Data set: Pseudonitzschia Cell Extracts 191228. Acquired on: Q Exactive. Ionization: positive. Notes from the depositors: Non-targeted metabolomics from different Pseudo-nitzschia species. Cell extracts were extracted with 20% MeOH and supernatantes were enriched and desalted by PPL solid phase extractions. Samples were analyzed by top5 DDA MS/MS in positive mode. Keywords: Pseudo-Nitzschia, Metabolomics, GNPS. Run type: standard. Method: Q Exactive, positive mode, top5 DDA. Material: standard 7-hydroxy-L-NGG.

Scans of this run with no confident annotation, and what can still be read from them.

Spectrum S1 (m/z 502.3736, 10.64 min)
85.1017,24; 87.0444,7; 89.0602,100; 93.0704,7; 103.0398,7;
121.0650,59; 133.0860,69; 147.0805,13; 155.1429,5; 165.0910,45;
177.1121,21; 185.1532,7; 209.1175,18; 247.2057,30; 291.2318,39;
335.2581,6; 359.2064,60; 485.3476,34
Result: [M+NH4]+ of C27H48O7; a weak lead is CCCCCCCCCc1ccc(OCCOCCOCCOCCOCCOCCO)cc1 or something close to it. Class: Benzene and substituted derivatives. Confidence 0.51.
Fragment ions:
85.1017 = C6H13+
87.0444 = C4H7O2+
93.0704 = C7H9+
103.0398 = C4H7O3+
121.0650 = C8H9O+
147.0805 = C10H11O+
155.1429 = C10H19O+
165.0910 = C10H13O2+
185.1532 = C11H21O2+
209.1175 = C12H17O3+
247.2057 = C17H27O+
359.2064 = C18H31O7+
485.3476 = C27H49O7+ loss of NH3
Chance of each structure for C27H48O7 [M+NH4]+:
CCCCCCC(C)(C)c1ccc(OCCOCCOCCOCCOCCOCCO)cc1: 0.21
CCCCCCCCCc1ccc(OCCOCCOCCOCCOCCOCCO)cc1: 0.14
something else: 0.65

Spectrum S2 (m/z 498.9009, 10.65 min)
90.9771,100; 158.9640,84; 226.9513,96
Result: Reads as salt cluster ion (C7H3O10F6Na6+). Confidence 0.96.

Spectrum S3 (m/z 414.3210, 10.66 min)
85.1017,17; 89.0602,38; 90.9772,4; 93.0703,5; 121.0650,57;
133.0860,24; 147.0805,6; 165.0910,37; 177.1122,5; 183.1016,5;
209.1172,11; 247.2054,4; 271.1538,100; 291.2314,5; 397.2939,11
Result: C23H44NO5+; most likely C23H40O5 as [M+NH4]+. No structure assigned. Confidence 1.00.
Fragment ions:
85.1017 = C6H13+
93.0703 = C7H9+
121.0650 = C8H9O+
147.0805 = C10H11O+
165.0910 = C10H13O2+
183.1016 = C10H15O3+
209.1172 = C12H17O3+
271.1538 = C14H23O5+
Chance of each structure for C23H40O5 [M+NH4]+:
CCCCCCC(C)(C)c1ccc(OCCOCCOCCOCCO)cc1: 0.30
something else: 0.70

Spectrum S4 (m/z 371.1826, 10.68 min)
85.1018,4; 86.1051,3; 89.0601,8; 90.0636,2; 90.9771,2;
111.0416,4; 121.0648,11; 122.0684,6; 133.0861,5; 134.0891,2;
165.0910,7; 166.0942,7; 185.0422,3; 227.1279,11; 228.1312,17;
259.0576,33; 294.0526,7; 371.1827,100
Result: Best ion formula, uncertain: C20H28NaO5+. Confidence 0.59.
Fragment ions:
85.1018 = C6H13+
111.0416 = C4H8NaO2+
121.0648 = C8H9O+
165.0910 = C10H13O2+
185.0422 = C6H10NaO5+
227.1279 = C12H19O4+
259.0576 = C12H12NaO5+
371.1827 = C20H28NaO5+ precursor

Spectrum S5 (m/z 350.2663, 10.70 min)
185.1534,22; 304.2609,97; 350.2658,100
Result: Best ion formula, uncertain: C19H37NNaO3+. Confidence 0.52.
Fragment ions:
185.1534 = C11H21O2+
304.2609 = C18H35NNaO+ loss of CH2O2
350.2658 = C19H37NNaO3+ precursor

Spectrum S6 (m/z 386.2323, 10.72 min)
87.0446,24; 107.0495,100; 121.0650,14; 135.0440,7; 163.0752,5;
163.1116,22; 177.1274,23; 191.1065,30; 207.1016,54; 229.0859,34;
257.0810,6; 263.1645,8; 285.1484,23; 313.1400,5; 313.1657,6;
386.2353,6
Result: C23H32NO4+; most likely C23H28O4 as [M+NH4]+. No structure assigned. Confidence 0.82.
Fragment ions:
87.0446 = C4H7O2+
107.0495 = C7H7O+
121.0650 = C8H9O+
135.0440 = C8H7O2+
163.0752 = C10H11O2+
163.1116 = C11H15O+
177.1274 = C12H17O+
191.1065 = C12H15O2+
207.1016 = C12H15O3+
229.0859 = C14H13O3+
257.0810 = C15H13O4+
263.1645 = C16H23O3+
285.1484 = C18H21O3+
386.2353 = C23H32NO4+ precursor

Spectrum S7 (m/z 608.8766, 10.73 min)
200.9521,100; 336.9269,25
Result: Likely inorganic or metal-containing ion. Confidence 0.80.

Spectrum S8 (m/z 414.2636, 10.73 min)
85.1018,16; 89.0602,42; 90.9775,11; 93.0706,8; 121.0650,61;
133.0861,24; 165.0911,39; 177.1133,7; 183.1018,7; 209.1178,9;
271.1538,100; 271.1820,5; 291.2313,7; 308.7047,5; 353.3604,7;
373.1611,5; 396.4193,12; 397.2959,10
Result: No confident match or formula.

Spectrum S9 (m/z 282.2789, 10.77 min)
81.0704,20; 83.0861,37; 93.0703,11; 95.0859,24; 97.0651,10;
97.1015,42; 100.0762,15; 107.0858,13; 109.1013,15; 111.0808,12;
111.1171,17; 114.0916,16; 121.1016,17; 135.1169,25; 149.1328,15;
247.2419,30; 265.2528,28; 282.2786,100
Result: Tentatively the lipid FA 18:1 amide (C18H35NO, [M+H]+). Confidence 0.64.
Fragment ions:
81.0704 = C6H9+
83.0861 = C6H11+
93.0703 = C7H9+
95.0859 = C7H11+
97.0651 = C6H9O+
97.1015 = C7H13+
100.0762 = C5H10NO+
107.0858 = C8H11+
109.1013 = C8H13+
111.0808 = C7H11O+
111.1171 = C8H15+
114.0916 = C6H12NO+
121.1016 = C9H13+
135.1169 = C10H15+
149.1328 = C11H17+
247.2419 = C18H31+ loss of H2O + NH3
265.2528 = C18H33O+ loss of NH3
282.2786 = C18H36NO+ precursor

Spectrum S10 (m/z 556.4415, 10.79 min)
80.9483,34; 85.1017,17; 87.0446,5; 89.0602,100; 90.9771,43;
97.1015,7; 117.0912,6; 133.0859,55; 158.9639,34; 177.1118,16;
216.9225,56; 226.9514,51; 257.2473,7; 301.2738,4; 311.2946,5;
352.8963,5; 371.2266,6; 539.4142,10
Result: Likely Octaethylene glycol monododecyl ether, CCCCCCCCCCCCOCCOCCOCCOCCOCCOCCOCCOCCO or a close isomer (C28H58O9, [M+NH4]+). Much of the strong signal is not assigned to this ion.

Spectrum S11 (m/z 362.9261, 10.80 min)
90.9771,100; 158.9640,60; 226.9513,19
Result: Likely inorganic or metal-containing ion. Confidence 0.80.

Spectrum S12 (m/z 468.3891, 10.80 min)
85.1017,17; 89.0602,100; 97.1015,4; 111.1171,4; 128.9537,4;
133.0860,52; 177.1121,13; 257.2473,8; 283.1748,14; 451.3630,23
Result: C24H54NO7+; most likely C24H50O7 as [M+NH4]+. No structure assigned. Class: Organooxygen compounds. Confidence 0.81.
Fragment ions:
85.1017 = C6H13+
97.1015 = C7H13+
111.1171 = C8H15+
257.2473 = C16H33O2+
451.3630 = C24H51O7+ loss of NH3
Chance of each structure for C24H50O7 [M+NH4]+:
Hexaethylene glycol monododecyl ether, CCCCCCCCCCCCOCCOCCOCCOCCOCCOCCO: 0.38
CCCCCCCCCCC(C)OCCOCCOCCOCCOCCOCCO (in silico): 0.05
something else: 0.57

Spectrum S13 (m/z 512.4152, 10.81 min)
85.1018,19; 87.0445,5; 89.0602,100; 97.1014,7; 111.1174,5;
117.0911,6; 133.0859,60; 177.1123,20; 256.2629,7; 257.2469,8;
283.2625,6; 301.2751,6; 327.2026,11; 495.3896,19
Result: [M+NH4]+ of C26H54O8; a weak lead is Dodecylheptaglycol, CCCCCCCCCCCCOCCOCCOCCOCCOCCOCCOCCO or something close to it. Class: Organooxygen compounds. Confidence 0.70.
Fragment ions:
85.1018 = C6H13+
87.0445 = C4H7O2+
89.0602 = C4H9O2+
97.1014 = C7H13+
111.1174 = C8H15+
117.0911 = C6H13O2+
133.0859 = C6H13O3+
177.1123 = C8H17O4+
327.2026 = C14H31O8+
495.3896 = C26H55O8+ loss of NH3
Chance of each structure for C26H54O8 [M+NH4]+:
Dodecylheptaglycol, CCCCCCCCCCCCOCCOCCOCCOCCOCCOCCOCCO: 0.70
something else: 0.30

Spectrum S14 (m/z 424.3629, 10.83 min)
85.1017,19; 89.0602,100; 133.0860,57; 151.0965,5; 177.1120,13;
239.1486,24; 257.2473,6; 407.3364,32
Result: Likely Laureth-5, CCCCCCCCCCCCOCCOCCOCCOCCOCCO or a close isomer (C22H46O6, [M+NH4]+). Confidence 0.82.
Fragment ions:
85.1017 = C6H13+
151.0965 = C6H15O4+
239.1486 = C10H23O6+
Chance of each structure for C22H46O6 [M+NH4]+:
Laureth-5, CCCCCCCCCCCCOCCOCCOCCOCCOCCO: 0.82
something else: 0.18

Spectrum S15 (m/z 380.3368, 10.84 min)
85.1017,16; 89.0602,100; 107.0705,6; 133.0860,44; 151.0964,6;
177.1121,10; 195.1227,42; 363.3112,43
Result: Likely 3,6,9,12-Tetraoxatetracosan-1-ol, CCCCCCCCCCCCOCCOCCOCCOCCO or a close isomer (C20H42O5, [M+NH4]+). Class: Organooxygen compounds. Confidence 0.83.
Fragment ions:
85.1017 = C6H13+
107.0705 = C4H11O3+
151.0964 = C6H15O4+
195.1227 = C8H19O5+
363.3112 = C20H43O5+ loss of NH3
Chance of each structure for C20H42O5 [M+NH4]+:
3,6,9,12-Tetraoxatetracosan-1-ol, CCCCCCCCCCCCOCCOCCOCCOCCO: 0.83
2-[2-[2-[2-(3-methylundecoxy)ethoxy]ethoxy]ethoxy]ethanol, CCCCCCCCC(C)CCOCCOCCOCCOCCO: 0.06
something else: 0.11

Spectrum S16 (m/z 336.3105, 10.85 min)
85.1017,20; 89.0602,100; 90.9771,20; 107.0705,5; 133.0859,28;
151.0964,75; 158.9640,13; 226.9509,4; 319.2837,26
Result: Likely Triethylene Glycol Monododecyl Ether, CCCCCCCCCCCCOCCOCCOCCO or a close isomer (C18H38O4, [M+NH4]+). Confidence 0.72.
Fragment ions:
85.1017 = C6H13+
107.0705 = C4H11O3+
151.0964 = C6H15O4+
Chance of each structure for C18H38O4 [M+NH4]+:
Triethylene Glycol Monododecyl Ether, CCCCCCCCCCCCOCCOCCOCCO: 0.72
2-[2-[2-(10-methylundecoxy)ethoxy]ethoxy]ethanol, CC(C)CCCCCCCCCOCCOCCOCCO: 0.06
2-[2-[2-(3-methylundecoxy)ethoxy]ethoxy]ethanol, CCCCCCCCC(C)CCOCCOCCOCCO: 0.05
2-[2-[2-(9-methylundecoxy)ethoxy]ethoxy]ethanol, CCC(C)CCCCCCCCOCCOCCOCCO: 0.04
2-[2-[2-(5-methylundecoxy)ethoxy]ethoxy]ethanol, CCCCCCC(C)CCCCOCCOCCOCCO: 0.03
something else: 0.10

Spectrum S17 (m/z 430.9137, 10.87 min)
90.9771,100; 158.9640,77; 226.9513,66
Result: Reads as salt cluster ion (C6H6O12Na7+). Confidence 0.84.

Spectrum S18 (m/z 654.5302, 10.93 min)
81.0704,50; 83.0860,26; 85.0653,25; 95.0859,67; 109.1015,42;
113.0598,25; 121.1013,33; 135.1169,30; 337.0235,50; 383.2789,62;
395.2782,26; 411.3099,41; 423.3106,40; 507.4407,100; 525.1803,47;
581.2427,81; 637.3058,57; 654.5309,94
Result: Best ion formula, uncertain: C38H72NO7+.
Fragment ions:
81.0704 = C6H9+
83.0860 = C6H11+
85.0653 = C5H9O+
95.0859 = C7H11+
109.1015 = C8H13+
113.0598 = C6H9O2+
121.1013 = C9H13+
135.1169 = C10H15+
423.3106 = C25H43O5+
507.4407 = C32H59O4+
654.5309 = C38H72NO7+ precursor

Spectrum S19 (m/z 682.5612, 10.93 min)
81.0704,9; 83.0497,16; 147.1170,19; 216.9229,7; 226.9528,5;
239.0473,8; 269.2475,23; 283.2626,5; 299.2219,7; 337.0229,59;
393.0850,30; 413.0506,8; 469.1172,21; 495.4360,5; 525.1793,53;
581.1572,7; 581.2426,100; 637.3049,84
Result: No confident match or formula.

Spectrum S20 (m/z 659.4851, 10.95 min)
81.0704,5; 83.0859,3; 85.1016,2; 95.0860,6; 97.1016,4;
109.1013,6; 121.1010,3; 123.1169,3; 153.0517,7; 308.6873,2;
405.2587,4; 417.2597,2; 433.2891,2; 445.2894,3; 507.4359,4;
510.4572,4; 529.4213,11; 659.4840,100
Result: No annotation.

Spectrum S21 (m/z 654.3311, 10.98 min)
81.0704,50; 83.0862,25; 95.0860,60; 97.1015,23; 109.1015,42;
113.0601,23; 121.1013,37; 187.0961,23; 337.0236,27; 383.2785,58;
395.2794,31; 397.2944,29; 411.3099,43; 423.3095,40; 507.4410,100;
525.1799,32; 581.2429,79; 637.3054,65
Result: Best ion formula, uncertain: C33H54NO8P2+. A better scan would help confirm this. Confidence 0.76.
Fragment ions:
81.0704 = C6H9+
83.0862 = C6H11+
95.0860 = C7H11+
97.1015 = C7H13+
109.1015 = C8H13+
113.0601 = C6H9O2+
121.1013 = C9H13+
187.0961 = C9H15O4+
337.0236 = C11H15O8P2+
395.2794 = C23H39O5+
581.2429 = C29H43O8P2+ loss of C4H11N
637.3054 = C33H51O8P2+ loss of NH3

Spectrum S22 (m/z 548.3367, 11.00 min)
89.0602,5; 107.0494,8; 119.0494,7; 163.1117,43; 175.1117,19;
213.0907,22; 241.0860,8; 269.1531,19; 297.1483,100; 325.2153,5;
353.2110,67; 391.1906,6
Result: Unknown.

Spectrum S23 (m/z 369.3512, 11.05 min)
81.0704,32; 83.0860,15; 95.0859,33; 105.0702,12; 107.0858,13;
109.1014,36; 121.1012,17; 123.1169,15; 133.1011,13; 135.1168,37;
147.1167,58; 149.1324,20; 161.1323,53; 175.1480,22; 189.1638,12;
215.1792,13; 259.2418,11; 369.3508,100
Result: Tentatively Cholesterol, CC(C)CCCC(C)C1CCC2C3CC=C4CC(O)CCC4(C)C3CCC12C (C27H46O, [M+H-H2O]+). Class: Steroids and steroid derivatives. Confidence 0.60.
Fragment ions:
81.0704 = C6H9+
83.0860 = C6H11+
95.0859 = C7H11+
105.0702 = C8H9+
107.0858 = C8H11+
109.1014 = C8H13+
121.1012 = C9H13+
123.1169 = C9H15+
133.1011 = C10H13+
135.1168 = C10H15+
147.1167 = C11H15+
149.1324 = C11H17+
161.1323 = C12H17+
175.1480 = C13H19+
189.1638 = C14H21+
215.1792 = C16H23+
259.2418 = C19H31+
369.3508 = C27H45+ precursor
Chance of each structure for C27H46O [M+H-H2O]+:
Cholesterol, CC(C)CCCC(C)C1CCC2C3CC=C4CC(O)CCC4(C)C3CCC12C: 0.60
something else: 0.40

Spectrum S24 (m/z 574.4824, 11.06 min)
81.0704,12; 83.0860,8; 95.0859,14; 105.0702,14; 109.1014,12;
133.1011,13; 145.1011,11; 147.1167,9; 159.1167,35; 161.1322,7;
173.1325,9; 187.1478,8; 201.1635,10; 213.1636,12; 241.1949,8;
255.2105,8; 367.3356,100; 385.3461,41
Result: C36H64NO4+; most likely C36H60O4 as [M+NH4]+. No structure assigned.

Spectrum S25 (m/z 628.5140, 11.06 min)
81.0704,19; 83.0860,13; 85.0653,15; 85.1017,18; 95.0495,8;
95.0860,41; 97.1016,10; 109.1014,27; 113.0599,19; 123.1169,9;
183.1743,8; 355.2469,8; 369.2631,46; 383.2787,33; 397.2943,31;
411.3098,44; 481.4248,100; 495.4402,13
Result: Best ion formula, uncertain: C36H70NO7+.
